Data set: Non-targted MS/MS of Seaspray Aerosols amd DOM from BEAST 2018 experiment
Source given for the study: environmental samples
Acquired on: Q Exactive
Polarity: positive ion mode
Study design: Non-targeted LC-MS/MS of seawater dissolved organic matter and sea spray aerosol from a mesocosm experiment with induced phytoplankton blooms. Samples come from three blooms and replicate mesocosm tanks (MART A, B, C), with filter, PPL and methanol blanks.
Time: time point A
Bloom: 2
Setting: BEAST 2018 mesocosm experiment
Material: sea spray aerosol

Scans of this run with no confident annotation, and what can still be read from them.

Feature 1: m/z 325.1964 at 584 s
81.069:92[C6H9+] 93.069:59[C7H9+] 95.085:132[C7H11+] 98.984:52 105.069:59[C8H9+] 107.085:90[C8H11+] 109.101:97[C8H13+] 119.085:69[C9H11+] 121.100:81[C9H13+] 123.116:62[C9H15+] 133.100:61[C10H13+] 135.116:51[C10H15+] 145.100:54[C11H13+] 325.196:999[C16H30NaO5+ precursor]
ID: C16H30NaO5+; most likely C16H30O5 as [M+Na]+. No structure assigned. This scan alone may not settle the call. Estimated probability 0.88.

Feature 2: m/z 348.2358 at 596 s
81.070:325[C6H9+] 85.064:66[C5H9O+] 95.085:489[C7H11+] 103.075:130[C5H11O2+] 109.101:243[C8H13+] 151.147:270[C11H19+] 155.106:305[C9H15O2+] 158.057:101 173.117:119[C9H17O3+] 175.147:71[C13H19+] 214.179:76[C12H24NO2+] 243.158:999[C13H23O4+] 257.173:78[C14H25O4+ loss of C3H9NO2] 330.244:111
ID: C17H34NO6+; most likely C17H30O6 as [M+NH4]+. No structure assigned. Estimated probability 0.81.

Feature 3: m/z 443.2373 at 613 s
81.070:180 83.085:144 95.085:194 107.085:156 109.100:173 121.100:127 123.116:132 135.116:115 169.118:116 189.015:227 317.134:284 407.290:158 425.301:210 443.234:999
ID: Low-mass fragments fit 135.116 C10H15+, 123.116 C9H15+, 121.100 C9H13+, 109.100 C8H13+, 107.085 C8H11+, 95.085 C7H11+, 83.085 C6H11+, 81.070 C6H9+.

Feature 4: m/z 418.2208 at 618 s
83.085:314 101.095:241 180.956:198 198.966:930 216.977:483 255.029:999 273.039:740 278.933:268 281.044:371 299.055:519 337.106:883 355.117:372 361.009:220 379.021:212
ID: Low-mass fragments fit 101.095 C6H13O+, 83.085 C6H11+.

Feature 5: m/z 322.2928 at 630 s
85.101:169[C6H13+] 89.059:999 98.000:137 100.075:569 101.078:275 107.070:90[C4H11O3+] 117.090:57[C6H13O2+] 133.085:242 151.096:897[C6H15O4+] 156.137:642[C9H18NO+] 157.141:817 193.142:106[C9H21O4+] 305.267:146[C17H37O4+ loss of NH3]
ID: Ion formula probably C17H40NO4+. Likely class: Organooxygen compounds. Estimated probability 0.75.

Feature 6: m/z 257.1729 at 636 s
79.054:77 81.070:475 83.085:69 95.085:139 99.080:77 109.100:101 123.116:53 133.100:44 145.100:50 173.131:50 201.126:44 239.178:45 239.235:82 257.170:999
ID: Tentative formulas, best first: C14H25O4+, score 0.72. Under C14H25O4+: assigned ions: 173.131 C13H17+, 145.100 C11H13+, 133.100 C10H13+, 123.116 C9H15+, 109.100 C8H13+, 99.080 C6H11O+, 95.085 C7H11+, 83.085 C6H11+, 81.070 C6H9+, 79.054 C6H7+.

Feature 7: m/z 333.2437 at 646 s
81.000:79[CH5O2S+] 85.101:62[C6H13+] 89.059:110 108.995:510[C2H5O3S+] 113.132:37 132.010:55 151.096:67 203.109:40 221.119:999[C10H21O3S+] 333.240:44[C18H37O3S+ precursor]
ID: Ion formula probably C18H37O3S+. The call may need more than this one scan. Estimated probability 0.55.

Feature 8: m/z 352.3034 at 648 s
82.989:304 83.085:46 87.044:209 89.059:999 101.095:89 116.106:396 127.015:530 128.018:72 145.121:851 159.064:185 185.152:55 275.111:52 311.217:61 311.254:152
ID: Low-mass fragments fit 145.121 C8H17O2+, 116.106 C6H14NO+, 101.095 C6H13O+, 89.059 C4H9O2+, 87.044 C4H7O2+. Possible markers: 89.059 (polyethylene glycol unit).
